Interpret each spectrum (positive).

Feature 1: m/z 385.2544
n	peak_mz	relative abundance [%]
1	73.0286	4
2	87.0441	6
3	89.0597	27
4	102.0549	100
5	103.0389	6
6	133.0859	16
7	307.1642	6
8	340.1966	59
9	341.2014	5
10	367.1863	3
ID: Ion formula probably C16H37N2O8+. This ion alone may not settle the call. RT = 2.1 min.
Peaks:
  87.0441 C4H7O2+
  89.0597 C4H9O2+
  102.0549 C4H8NO2+
  103.0389 C4H7O3+
  340.1966 C14H30NO8+

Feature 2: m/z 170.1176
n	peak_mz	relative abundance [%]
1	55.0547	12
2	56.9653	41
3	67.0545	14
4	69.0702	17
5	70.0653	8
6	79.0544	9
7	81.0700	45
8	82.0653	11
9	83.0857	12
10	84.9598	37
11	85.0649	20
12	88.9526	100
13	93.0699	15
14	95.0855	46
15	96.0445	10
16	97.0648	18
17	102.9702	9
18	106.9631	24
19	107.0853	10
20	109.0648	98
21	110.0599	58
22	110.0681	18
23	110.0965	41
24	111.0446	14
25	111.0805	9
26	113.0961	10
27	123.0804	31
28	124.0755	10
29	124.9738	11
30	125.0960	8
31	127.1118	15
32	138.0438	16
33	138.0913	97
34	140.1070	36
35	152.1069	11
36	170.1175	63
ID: C9H16NO2+; most likely C9H15NO2 as [M+H]+. No structure assigned. RT = 2.1 min.
Peaks:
  55.0547 C4H7+
  67.0545 C5H7+
  69.0702 C5H9+
  70.0653 C4H8N+
  79.0544 C6H7+
  81.0700 C6H9+
  82.0653 C5H8N+
  83.0857 C6H11+
  85.0649 C5H9O+
  93.0699 C7H9+
  95.0855 C7H11+
  96.0445 C5H6NO+
  97.0648 C6H9O+
  107.0853 C8H11+
  109.0648 C7H9O+
  110.0599 C6H8NO+
  110.0965 C7H12N+
  111.0446 C6H7O2+
  111.0805 C7H11O+
  113.0961 C7H13O+
  123.0804 C8H11O+
  124.0755 C7H10NO+
  125.0960 C8H13O+
  127.1118 C8H15O+
  138.0913 C8H12NO+
  140.1070 C8H14NO+
  152.1069 C9H14NO+
  170.1175 C9H16NO2+ precursor

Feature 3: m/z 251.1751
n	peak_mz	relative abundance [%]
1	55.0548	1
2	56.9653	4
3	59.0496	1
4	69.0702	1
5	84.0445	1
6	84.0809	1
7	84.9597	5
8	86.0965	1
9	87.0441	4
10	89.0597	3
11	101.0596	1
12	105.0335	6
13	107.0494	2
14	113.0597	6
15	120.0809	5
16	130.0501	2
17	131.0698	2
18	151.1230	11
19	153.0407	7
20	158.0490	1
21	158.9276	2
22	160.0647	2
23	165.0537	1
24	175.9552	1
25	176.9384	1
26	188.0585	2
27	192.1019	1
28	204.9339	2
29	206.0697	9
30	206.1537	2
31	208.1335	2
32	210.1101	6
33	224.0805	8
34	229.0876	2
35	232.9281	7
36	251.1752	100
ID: Ion formula probably C14H23N2O2+. A better scan would help confirm this. RT = 2.1 min

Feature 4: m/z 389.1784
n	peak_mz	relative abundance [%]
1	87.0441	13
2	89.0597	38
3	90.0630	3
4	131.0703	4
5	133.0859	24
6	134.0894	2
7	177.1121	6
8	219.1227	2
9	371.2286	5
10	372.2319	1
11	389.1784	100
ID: By mass alone: 131.0703 C6H11O3+, 89.0597 C4H9O2+, 87.0441 C4H7O2+. Candidate ion formulas, none certain: C18H29O9+ (score 0.13, explains 66%). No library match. RT = 2.1 min

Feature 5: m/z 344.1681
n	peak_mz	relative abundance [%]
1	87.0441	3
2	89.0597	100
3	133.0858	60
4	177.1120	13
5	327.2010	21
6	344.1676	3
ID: C16H26NO7+; most likely C16H22O7 as [M+NH4]+. No structure assigned. RT = 2.2 min.
Peaks:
  89.0597 C4H9O2+
  177.1120 C8H17O4+
  344.1676 C16H26NO7+ precursor

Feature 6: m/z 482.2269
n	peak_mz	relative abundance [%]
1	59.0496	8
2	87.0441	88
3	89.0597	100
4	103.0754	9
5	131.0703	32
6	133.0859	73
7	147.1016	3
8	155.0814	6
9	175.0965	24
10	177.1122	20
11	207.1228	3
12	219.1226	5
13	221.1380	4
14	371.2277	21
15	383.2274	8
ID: By mass alone: 155.0814 C7H11N2O2+, 131.0703 C6H11O3+, 103.0754 C5H11O2+, 89.0597 C4H9O2+, 87.0441 C4H7O2+, 59.0496 C3H7O+. Formula: undetermined. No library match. RT = 2.2 min

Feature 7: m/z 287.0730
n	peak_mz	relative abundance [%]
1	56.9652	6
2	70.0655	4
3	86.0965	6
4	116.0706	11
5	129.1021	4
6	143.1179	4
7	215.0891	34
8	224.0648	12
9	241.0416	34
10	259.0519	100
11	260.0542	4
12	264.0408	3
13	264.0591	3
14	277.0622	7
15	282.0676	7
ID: Reads as metal adduct ion. RT = 2.2 min

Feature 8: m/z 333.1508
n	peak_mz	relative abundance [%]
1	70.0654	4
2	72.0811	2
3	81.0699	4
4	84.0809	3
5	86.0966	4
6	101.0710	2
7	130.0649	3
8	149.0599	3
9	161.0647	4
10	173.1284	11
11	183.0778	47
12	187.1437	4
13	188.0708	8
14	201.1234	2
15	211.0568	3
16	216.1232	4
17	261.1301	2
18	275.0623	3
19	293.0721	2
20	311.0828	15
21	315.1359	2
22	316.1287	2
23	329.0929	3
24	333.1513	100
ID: By mass alone: 130.0649 C9H8N+, 86.0966 C5H12N+, 84.0809 C5H10N+, 81.0699 C6H9+, 72.0811 C4H10N+, 70.0654 C4H8N+. Formula: undetermined. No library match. RT = 2.2 min

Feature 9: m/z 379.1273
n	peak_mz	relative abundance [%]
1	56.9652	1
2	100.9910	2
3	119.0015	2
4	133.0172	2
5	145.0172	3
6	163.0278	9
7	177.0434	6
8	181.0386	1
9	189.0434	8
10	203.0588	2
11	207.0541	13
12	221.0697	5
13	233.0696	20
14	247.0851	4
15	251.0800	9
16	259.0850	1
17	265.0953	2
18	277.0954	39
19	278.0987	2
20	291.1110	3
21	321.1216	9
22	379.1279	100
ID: Reads as metal adduct ion. RT = 2.2 min

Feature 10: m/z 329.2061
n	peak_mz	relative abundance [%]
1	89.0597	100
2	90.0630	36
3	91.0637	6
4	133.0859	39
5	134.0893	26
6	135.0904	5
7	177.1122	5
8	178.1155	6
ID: By mass alone: 89.0597 C4H9O2+. Formula: undetermined. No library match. RT = 2.2 min

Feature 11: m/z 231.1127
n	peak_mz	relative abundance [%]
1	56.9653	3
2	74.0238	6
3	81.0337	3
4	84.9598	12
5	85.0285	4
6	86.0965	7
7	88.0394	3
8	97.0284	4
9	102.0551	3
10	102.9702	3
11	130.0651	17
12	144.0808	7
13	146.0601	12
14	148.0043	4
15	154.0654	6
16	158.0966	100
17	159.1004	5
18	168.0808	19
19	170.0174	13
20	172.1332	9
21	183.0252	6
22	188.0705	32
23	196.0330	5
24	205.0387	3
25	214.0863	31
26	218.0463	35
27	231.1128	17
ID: [M+H]+ of C13H14N2O2; probably Tetrahydroharman-3-carboxylic acid, CC1NC(C(=O)O)Cc2c1[nH]c1ccccc21 or a near isomer. RT = 2.3 min.
Peaks:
  74.0238 C2H4NO2+
  97.0284 C5H5O2+
  130.0651 C9H8N+
  144.0808 C10H10N+
  146.0601 C9H8NO+
  154.0654 C11H8N+
  158.0966 C11H12N+
  168.0808 C12H10N+
  188.0705 C11H10NO2+
  214.0863 C13H12NO2+
  231.1128 C13H15N2O2+ precursor
Possible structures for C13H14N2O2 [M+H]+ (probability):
  Tetrahydroharman-3-carboxylic acid, CC1NC(C(=O)O)Cc2c1[nH]c1ccccc21, p=0.47
  CC1NC(=O)C(O)Cc2c1[nH]c1ccccc21, p=0.04
  something else, p=0.49

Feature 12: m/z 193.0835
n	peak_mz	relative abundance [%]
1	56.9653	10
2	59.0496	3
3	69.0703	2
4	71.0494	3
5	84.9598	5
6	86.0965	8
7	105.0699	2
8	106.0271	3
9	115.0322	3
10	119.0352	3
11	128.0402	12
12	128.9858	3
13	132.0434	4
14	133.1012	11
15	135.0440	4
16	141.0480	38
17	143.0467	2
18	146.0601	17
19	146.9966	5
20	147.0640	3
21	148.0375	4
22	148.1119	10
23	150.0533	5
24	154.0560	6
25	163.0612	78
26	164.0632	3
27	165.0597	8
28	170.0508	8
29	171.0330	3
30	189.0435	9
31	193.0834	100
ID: By mass alone: 86.0965 C5H12N+. Formula: undetermined. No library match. RT = 2.3 min

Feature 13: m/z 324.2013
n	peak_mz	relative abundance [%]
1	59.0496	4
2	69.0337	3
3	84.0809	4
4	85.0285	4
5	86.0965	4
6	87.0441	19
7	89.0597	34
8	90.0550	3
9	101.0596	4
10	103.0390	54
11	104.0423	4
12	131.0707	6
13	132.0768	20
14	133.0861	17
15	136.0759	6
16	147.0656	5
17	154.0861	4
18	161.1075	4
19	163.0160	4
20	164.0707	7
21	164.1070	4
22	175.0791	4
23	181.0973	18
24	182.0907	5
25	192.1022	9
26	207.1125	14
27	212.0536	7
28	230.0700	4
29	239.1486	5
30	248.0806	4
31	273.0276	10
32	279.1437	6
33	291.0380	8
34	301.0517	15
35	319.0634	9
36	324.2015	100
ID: Ion formula probably C14H30NO7+. This ion alone may not settle the call. RT = 2.3 min.
Peaks:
  59.0496 C3H7O+
  69.0337 C4H5O+
  84.0809 C5H10N+
  85.0285 C4H5O2+
  86.0965 C5H12N+
  87.0441 C4H7O2+
  89.0597 C4H9O2+
  90.0550 C3H8NO2+
  101.0596 C5H9O2+
  103.0390 C4H7O3+
  131.0707 C6H11O3+
  136.0759 C8H10NO+
  147.0656 C6H11O4+
  154.0861 C8H12NO2+
  164.0707 C9H10NO2+
  164.1070 C10H14NO+
  192.1022 C11H14NO2+
  239.1486 C10H23O6+
  279.1437 C12H23O7+
  324.2015 C14H30NO7+ precursor

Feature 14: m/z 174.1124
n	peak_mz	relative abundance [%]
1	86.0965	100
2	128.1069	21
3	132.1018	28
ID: Tentatively N-acetyl-l-leucine, CC(=O)NC(CC(C)C)C(=O)O or a related isomer (C8H15NO3, [M+H]+). Class: Carboxylic acids and derivatives. RT = 2.3 min.
Peaks:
  86.0965 C5H12N+
  128.1069 C7H14NO+
  132.1018 C6H14NO2+
Possible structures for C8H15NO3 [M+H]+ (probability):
  N-acetyl-l-leucine, CC(=O)NC(CC(C)C)C(=O)O, p=0.63
  N-Acetyl-allo-isoleucine, CCC(C)C(NC(C)=O)C(=O)O, p=0.06
  N-acetyl-d-norleucine, CCCCC(NC(C)=O)C(=O)O, p=0.06
  something else, p=0.25

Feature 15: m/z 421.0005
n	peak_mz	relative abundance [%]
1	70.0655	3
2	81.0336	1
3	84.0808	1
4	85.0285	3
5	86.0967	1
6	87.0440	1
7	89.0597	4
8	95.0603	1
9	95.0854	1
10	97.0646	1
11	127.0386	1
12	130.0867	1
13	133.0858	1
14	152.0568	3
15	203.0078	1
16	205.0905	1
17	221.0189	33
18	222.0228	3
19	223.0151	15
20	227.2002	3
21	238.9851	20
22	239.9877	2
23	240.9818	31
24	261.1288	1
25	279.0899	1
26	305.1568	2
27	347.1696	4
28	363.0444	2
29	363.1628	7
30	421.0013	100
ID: By mass alone: 89.0597 C4H9O2+, 85.0285 C4H5O2+, 70.0655 C4H8N+. Candidate ion formulas, none certain: C13H13N2O10S2+ (score 0.09, explains 72%). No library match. RT = 2.3 min

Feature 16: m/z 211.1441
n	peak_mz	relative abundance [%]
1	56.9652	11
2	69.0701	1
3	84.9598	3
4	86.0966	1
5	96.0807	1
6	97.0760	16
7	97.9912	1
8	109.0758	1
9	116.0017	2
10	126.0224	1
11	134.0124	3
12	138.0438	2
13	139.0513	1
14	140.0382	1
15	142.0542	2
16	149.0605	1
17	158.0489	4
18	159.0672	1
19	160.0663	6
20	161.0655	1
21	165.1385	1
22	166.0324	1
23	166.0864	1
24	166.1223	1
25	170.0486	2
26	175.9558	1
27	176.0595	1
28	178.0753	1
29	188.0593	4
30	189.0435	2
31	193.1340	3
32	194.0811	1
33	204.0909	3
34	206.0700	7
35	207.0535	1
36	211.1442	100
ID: C11H19N2O2+; most likely C11H18N2O2 as [M+H]+. No structure assigned. RT = 2.3 min

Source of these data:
Organism: Homo sapiens
Instrument: Q Exactive
Study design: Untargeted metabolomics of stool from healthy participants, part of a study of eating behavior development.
Sample metadata: method: C18 RP-UHPLC, Q Exactive, positive mode; clinical group: healthy; material: stool; extract: ethanol-water (9:1)
Study: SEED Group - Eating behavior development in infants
